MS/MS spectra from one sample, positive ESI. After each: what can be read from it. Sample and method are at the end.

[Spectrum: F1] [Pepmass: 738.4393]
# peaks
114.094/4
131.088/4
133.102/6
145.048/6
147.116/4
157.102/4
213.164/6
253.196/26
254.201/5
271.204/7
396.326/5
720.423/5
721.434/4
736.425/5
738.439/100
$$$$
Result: Ion C39H64NO12+, likely [M+H]+ of C39H63NO12; structure open. Likely class: Steroids and steroid derivatives. RT = 3.6 min.
Structure candidates for C39H63NO12 [M+H]+, most likely first: CC1CCC2(NC1)OC1CC3C4CC=C5CC(OC6OC(CO)C(O)C(OC7OC(CO)C(O)C(O)C7O)C6O)CCC5(C)C4CCC3(C)C1C2C 11% | CC1CCC2(NC1)OC1CC3C4CC=C5CC(OC6OC(CO)C(OC7OC(CO)C(O)C(O)C7O)C(O)C6O)CCC5(C)C4CCC3(C)C1C2C (in silico) 5% | CC1CCC(C(C)C2C(O)CC3C4CC=C5CC(OC6OC(CO)C(OC7OC(CO)C(O)C(O)C7O)C(O)C6O)CCC5(C)C4CCC32C)=NC1 5% | CC1CCC2(NC1)OC1CC3C4CC=C5CC(OC6OC(COC7OC(CO)C(O)C(O)C7O)C(O)C(O)C6O)CCC5(C)C4CCC3(C)C1C2C (in silico) 3% | other 76%
Peak assignments: 738.439 = C39H64NO12+ precursor | 396.326 = C27H42NO+ | 271.204 = C19H27O+ | 253.196 = C19H25+ | 213.164 = C16H21+ | 157.102 = C12H13+ | 147.116 = C11H15+ | 133.102 = C10H13+

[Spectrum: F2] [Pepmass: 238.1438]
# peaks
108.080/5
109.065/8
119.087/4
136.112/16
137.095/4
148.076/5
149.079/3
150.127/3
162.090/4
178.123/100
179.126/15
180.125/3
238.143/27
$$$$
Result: Ion C13H20NO3+, likely [M+H]+ of C13H19NO3; structure open. RT = 4.4 min.
Peak assignments: 238.143 = C13H20NO3+ precursor | 178.123 = C11H16NO+ loss of C2H4O2 | 148.076 = C9H10NO+ loss of C4H10O2 | 137.095 = C9H13O+ loss of C4H7NO2 | 136.112 = C9H14N+ loss of C4H6O3 | 109.065 = C7H9O+ loss of C6H11NO2 | 108.080 = C7H10N+ loss of C6H10O3

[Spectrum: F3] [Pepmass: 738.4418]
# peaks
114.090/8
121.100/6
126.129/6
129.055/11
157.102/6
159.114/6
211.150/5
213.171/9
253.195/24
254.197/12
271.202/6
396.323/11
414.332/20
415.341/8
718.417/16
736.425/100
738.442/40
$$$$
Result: Best ion formula, uncertain: C39H64NO12+. RT = 3.5 min

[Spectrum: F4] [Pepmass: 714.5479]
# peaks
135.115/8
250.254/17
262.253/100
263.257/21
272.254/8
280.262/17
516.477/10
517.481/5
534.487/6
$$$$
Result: A weak lead: HexCer 34:2;O3, C40H75NO9, [M+H]+. RT = 8.8 min.
Peak assignments: 534.487 = C34H64NO3+ loss of C6H12O6 | 517.481 = C31H65O5+ loss of C9H11NO4 | 516.477 = C34H62NO2+ loss of C6H14O7 | 280.262 = C18H34NO+ | 262.253 = C18H32N+ | 250.254 = C17H32N+ | 135.115 = C10H15+

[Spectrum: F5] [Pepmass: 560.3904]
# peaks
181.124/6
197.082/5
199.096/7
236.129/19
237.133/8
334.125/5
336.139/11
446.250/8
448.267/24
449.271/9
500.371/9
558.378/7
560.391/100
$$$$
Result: Ion C31H55NNaO6+, likely [M+Na]+ of C31H55NO6; structure open. A better scan would help confirm this. RT = 8.3 min.
Peak assignments: 560.391 = C31H55NNaO6+ precursor | 500.371 = C29H51NNaO4+ loss of C2H4O2 | 448.267 = C23H39NNaO6+ loss of C8H16 | 446.250 = C23H37NNaO6+ loss of C8H18 | 336.139 = C15H23NNaO6+ | 334.125 = C15H21NNaO6+ | 236.129 = C13H18NO3+ | 199.096 = C10H15O4+ | 197.082 = C10H13O4+ | 181.124 = C11H17O2+

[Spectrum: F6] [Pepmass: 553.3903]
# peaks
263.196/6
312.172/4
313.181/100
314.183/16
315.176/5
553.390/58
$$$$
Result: Ion C30H58NaO5S+, likely [M+Na]+ of C30H58O5S; structure open. RT = 9.3 min.
Structure candidates for C30H58O5S [M+Na]+, most likely first: Didodecyl 3,3'-sulphinylbispropionate, CCCCCCCCCCCCOC(=O)CC[S+]([O-])CCC(=O)OCCCCCCCCCCCC 37% | other 63%
Peak assignments: 553.390 = C30H58NaO5S+ precursor | 263.196 = C15H28NaO2+

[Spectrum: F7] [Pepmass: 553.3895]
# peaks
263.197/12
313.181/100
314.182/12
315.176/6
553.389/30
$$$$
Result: Ion C30H58NaO5S+, likely [M+Na]+ of C30H58O5S; structure open. RT = 9.4 min.
Structure candidates for C30H58O5S [M+Na]+, most likely first: Didodecyl 3,3'-sulphinylbispropionate, CCCCCCCCCCCCOC(=O)CC[S+]([O-])CCC(=O)OCCCCCCCCCCCC 37% | other 63%
Peak assignments: 553.389 = C30H58NaO5S+ precursor | 263.197 = C15H28NaO2+

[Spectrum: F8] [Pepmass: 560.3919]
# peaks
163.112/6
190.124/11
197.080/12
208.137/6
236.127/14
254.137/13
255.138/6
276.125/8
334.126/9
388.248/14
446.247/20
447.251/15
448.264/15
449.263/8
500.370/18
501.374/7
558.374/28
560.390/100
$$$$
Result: Ion C31H55NNaO6+, likely [M+Na]+ of C31H55NO6; structure open. A better scan would help confirm this. RT = 8.3 min.
Peak assignments: 560.390 = C31H55NNaO6+ precursor | 500.370 = C29H51NNaO4+ loss of C2H4O2 | 448.264 = C23H39NNaO6+ loss of C8H16 | 388.248 = C21H35NNaO4+ loss of C10H20O2 | 334.126 = C15H21NNaO6+ | 276.125 = C15H18NO4+ | 197.080 = C10H13O4+ | 190.124 = C12H16NO+ | 163.112 = C11H15O+

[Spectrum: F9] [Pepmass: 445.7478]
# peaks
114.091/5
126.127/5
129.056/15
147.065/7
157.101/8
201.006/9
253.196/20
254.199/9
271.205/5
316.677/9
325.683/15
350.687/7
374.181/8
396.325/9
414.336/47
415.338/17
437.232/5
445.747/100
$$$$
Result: By mass alone: 157.101 C12H13+, 126.127 C8H16N+. RT = 3.5 min

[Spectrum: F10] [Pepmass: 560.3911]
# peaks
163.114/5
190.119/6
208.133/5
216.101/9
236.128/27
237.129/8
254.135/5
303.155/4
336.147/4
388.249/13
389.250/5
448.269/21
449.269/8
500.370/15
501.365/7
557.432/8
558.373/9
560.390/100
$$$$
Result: Ion C31H55NNaO6+, likely [M+Na]+ of C31H55NO6; structure open. RT = 8.4 min.
Peak assignments: 560.390 = C31H55NNaO6+ precursor | 500.370 = C29H51NNaO4+ loss of C2H4O2 | 448.269 = C23H39NNaO6+ loss of C8H16 | 388.249 = C21H35NNaO4+ loss of C10H20O2 | 303.155 = C16H24NaO4+ | 254.135 = C11H21NNaO4+ | 236.128 = C13H18NO3+ | 216.101 = C13H14NO2+ | 208.133 = C12H18NO2+ | 190.119 = C10H17NNaO+

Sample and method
Source: Solanum umbelliferum
Acquired on: maXis
Preparation in this study: Tissue extracted in 2:2:1 ethyl acetate:methanol:water with bead beating, dried, resuspended in 9:1 methanol:water; C18 Kinetex UHPLC, water/acetonitrile formic acid gradient, Bruker maXis QTOF ESI positive DDA.
Sample: material: leaf; method: maXis QTOF, C18, positive mode
Study: 3D Nightshade MaXis
MassIVE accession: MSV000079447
